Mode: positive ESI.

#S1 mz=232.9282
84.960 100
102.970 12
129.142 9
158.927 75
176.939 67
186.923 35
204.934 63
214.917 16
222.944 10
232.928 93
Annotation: Reads as inorganic or metal-containing ion. tR 3.0 min.

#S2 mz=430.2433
81.070 8 C6H9+
84.081 8 C5H10N+ tetrahydropyridinium (piperidine type)
99.044 5 C5H7O2+
102.091 10 C5H12NO+
115.039 12 C5H7O3+ (*C(=O)CCC(=O)OC)
123.117 29 C9H15+
159.065 30 C7H11O4+ (*CCOC(=O)CCC(=O)OC)
216.123 100 C10H18NO4+
217.127 5
430.243 21 C21H36NO8+ precursor
Annotation: [M+H]+ of C21H35NO8, probably COC(=O)CCC(=O)OCCN1C(C)(C)CC(OC(=O)CCC(=O)OC)CC1(C)C. Likely class: Carboxylic acids and derivatives. tR 3.1 min.
Structure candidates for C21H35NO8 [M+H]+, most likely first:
COC(=O)CCC(=O)OCCN1C(C)(C)CC(OC(=O)CCC(=O)OC)CC1(C)C: 78%
something else: 22%

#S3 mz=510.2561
70.066 14 C4H8N+
72.081 7 C4H10N+
86.096 10 C5H12N+
98.120 6
103.891 6
120.081 100 C8H10N+
129.102 11 C6H13N2O+
199.786 6
256.153 7
338.678 7
Annotation: C23H36N5O8+; most likely C23H35N5O8 as [M+H]+. No structure assigned. Likely class: Polypeptides. A better scan would help confirm this. tR 3.1 min.

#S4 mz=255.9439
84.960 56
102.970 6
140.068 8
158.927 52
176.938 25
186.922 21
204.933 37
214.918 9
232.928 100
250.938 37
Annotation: Reads as inorganic or metal-containing ion. tR 3.2 min.

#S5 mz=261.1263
83.086 19 C6H11+
100.112 48 C6H14N+
112.039 18 C5H6NO2+
116.016 23 C4H6NOS+
130.049 20 C5H8NO3+
141.073 20 C8H13S+
158.100 100 C8H16NS+
158.117 67 C8H16NO2+
244.100 41 C11H18NO3S+ (loss of NH3)
261.127 49 C11H21N2O3S+ precursor
Annotation: Tentatively 2-[(2-pentyl-1,3-thiazolidine-4-carbonyl)amino]acetic acid, CCCCCC1NC(C(=O)NCC(=O)O)CS1 or a related isomer (C11H20N2O3S, [M+H]+). Likely class: Carboxylic acids and derivatives. tR 3.2 min.
Structure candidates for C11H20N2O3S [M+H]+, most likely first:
2-[(2-pentyl-1,3-thiazolidine-4-carbonyl)amino]acetic acid, CCCCCC1NC(C(=O)NCC(=O)O)CS1: 66%
something else: 34%

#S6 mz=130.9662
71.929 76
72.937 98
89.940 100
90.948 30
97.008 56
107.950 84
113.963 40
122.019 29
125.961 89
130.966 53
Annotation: Probably not a sample metabolite as such: iron adduct ion, FeC2H5NO2+. tR 3.3 min.

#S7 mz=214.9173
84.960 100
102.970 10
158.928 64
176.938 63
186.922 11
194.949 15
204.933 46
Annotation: Reads as inorganic or metal-containing ion. tR 3.3 min.

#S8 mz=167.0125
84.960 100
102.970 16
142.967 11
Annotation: Probably not a sample metabolite as such: calcium adduct ion, CaC5H7N2O2+. tR 3.3 min.

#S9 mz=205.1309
84.960 20
101.065 3
104.135 3
178.120 68 C9H17NNaO+ (loss of HCN)
205.131 100 C10H18N2NaO+ precursor
Annotation: C10H18N2NaO+; most likely C10H18N2O as [M+Na]+. No structure assigned. A better scan would help confirm this. tR 3.4 min.

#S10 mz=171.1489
55.055 5 C4H7+
72.045 63 C3H6NO+ (loss of C6H13N)
83.086 13 C6H11+ (loss of C3H8N2O)
89.071 85 C3H9N2O+ (loss of C6H10)
89.940 15
107.950 5
125.961 10
130.966 24
148.977 46
171.149 100 C9H19N2O+ precursor
Annotation: [M+H]+ of C9H18N2O; best candidate, uncertain: 3-Cyclohexyl-1,1-dimethylurea, CN(C)C(=O)NC1CCCCC1. tR 3.4 min.
Structure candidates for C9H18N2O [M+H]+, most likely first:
3-Cyclohexyl-1,1-dimethylurea, CN(C)C(=O)NC1CCCCC1: 59%
something else: 41%

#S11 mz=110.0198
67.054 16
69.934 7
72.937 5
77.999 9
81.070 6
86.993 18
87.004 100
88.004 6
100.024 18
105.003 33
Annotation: Probably not a sample metabolite as such: magnesium adduct ion, MgC2H4N3O+. A better scan would help confirm this. tR 3.4 min.

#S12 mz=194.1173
58.065 22 C3H8N+
107.049 4 C7H7O+ (loss of C4H9NO)
135.044 66 C8H7O2+ (loss of C3H9N)
194.117 100 C11H16NO2+ precursor
Annotation: [M]+ of C11H16NO2; best candidate, uncertain: (4-carboxyphenyl)methyl-trimethylazanium, C[N+](C)(C)Cc1ccc(C(=O)O)cc1. tR 3.4 min.
Structure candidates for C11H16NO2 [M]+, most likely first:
(4-carboxyphenyl)methyl-trimethylazanium, C[N+](C)(C)Cc1ccc(C(=O)O)cc1: 58%
(3-carboxyphenyl)methyl-trimethylazanium, C[N+](C)(C)Cc1cccc(C(=O)O)c1: 6%
something else: 36%

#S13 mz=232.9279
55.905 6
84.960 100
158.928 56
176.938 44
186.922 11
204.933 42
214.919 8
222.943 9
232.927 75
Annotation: Reads as inorganic or metal-containing ion. tR 3.5 min.

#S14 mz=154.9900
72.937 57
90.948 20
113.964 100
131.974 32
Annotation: Reads as inorganic or metal-containing ion. tR 3.5 min.

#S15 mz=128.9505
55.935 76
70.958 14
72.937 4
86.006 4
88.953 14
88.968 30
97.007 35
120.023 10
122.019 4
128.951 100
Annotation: Reads as inorganic or metal-containing ion. tR 3.5 min.

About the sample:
Species: Mus musculus
Acquired on: Q Exactive
Preparation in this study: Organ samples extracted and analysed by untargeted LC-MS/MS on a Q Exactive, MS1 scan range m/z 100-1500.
Material: brain
Sex: female
Dataset: ABX 3D Mouse Plates 22-28
Tags: 3DMouse
